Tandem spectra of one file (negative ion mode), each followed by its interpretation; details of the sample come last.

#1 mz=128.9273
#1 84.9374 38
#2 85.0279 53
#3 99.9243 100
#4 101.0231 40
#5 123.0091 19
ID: Likely inorganic or metal-containing ion. A better scan would help confirm this. The spectrum may be mixed. tR 1402 s. Energy setting: 21.5.

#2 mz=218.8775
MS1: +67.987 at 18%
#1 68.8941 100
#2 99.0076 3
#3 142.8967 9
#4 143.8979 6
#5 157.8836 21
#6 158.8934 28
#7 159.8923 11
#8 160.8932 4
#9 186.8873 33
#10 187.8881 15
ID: Likely inorganic or metal-containing ion. A better scan would help confirm this. tR 1402 s. Energy setting: 21.5.

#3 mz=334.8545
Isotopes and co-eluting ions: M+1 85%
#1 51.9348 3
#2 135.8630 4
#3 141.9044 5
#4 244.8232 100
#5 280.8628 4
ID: Likely inorganic or metal-containing ion. tR 1403 s. Energy setting: 21.5.

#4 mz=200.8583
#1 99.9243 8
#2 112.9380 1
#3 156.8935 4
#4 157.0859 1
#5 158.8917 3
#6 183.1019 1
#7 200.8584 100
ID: Likely inorganic or metal-containing ion. tR 1402 s. Energy setting: 21.5.

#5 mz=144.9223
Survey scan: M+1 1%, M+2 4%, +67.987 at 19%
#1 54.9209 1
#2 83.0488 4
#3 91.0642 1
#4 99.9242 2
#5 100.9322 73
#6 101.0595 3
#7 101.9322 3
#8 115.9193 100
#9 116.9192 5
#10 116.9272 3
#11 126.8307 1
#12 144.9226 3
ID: Likely inorganic or metal-containing ion. tR 1403 s. Energy setting: 21.5.

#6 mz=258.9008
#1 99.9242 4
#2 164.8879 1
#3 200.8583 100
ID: Likely inorganic or metal-containing ion. A better scan would help confirm this. tR 1402 s. Energy setting: 21.5.

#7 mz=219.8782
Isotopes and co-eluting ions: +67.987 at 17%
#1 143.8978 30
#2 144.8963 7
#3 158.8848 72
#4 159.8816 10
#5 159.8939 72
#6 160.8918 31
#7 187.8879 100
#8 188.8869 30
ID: Likely inorganic or metal-containing ion. tR 1402 s. Energy setting: 21.5.

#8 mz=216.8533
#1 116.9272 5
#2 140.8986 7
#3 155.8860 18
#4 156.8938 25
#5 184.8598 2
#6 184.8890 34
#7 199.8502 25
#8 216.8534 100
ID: Likely inorganic or metal-containing ion. The spectrum may be mixed. tR 1402 s. Energy setting: 21.5.

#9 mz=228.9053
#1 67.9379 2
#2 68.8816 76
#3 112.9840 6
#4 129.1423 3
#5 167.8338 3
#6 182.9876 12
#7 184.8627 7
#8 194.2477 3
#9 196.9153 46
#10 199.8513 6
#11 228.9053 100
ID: Likely inorganic or metal-containing ion. tR 1404 s. Energy setting: 21.5.

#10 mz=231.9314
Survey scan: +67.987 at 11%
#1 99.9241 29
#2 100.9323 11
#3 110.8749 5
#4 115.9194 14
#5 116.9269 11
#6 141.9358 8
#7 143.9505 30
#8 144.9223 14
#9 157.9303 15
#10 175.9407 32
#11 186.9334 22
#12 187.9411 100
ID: Likely inorganic or metal-containing ion. tR 1403 s. Energy setting: 21.5.

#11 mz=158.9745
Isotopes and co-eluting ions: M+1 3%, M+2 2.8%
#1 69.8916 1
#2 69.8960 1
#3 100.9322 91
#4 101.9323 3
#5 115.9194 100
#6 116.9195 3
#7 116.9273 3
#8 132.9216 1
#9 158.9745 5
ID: Likely inorganic or metal-containing ion. tR 1401 s. Energy setting: 21.5.

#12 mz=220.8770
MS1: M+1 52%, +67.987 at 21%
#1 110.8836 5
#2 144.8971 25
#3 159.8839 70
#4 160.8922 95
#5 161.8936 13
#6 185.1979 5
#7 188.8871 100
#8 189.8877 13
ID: Likely inorganic or metal-containing ion. tR 1402 s. Energy setting: 21.5.

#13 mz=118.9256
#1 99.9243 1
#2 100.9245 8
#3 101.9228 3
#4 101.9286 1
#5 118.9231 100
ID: Likely inorganic or metal-containing ion. tR 1403 s. Energy setting: 21.5.

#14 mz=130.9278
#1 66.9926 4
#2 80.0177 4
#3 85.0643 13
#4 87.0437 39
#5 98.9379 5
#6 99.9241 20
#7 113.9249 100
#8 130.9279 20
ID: Likely inorganic or metal-containing ion. The spectrum may be mixed. tR 1403 s. Energy setting: 21.5.

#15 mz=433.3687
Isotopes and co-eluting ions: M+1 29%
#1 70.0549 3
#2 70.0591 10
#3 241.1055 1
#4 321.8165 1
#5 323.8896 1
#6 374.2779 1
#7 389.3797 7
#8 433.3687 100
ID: Ion formula probably C28H49O3-. tR 1404 s. Energy setting: 21.5.

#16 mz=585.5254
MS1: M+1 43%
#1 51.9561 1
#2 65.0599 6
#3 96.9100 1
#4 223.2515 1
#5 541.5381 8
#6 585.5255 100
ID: Ion formula probably C39H69O3-. A better scan would help confirm this. tR 1402 s. Energy setting: 21.5.

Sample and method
Species: Solanum lycopersicum
MS platform: Thermo Q Exactive Plus Orbitrap
Sample: strain: Moneymaker; extract: isopropanol/chloroform/methanol lipid extraction; treatment: hypoxia (48 h waterlogging); material: roots; method: C30 reversed phase, negative mode
Data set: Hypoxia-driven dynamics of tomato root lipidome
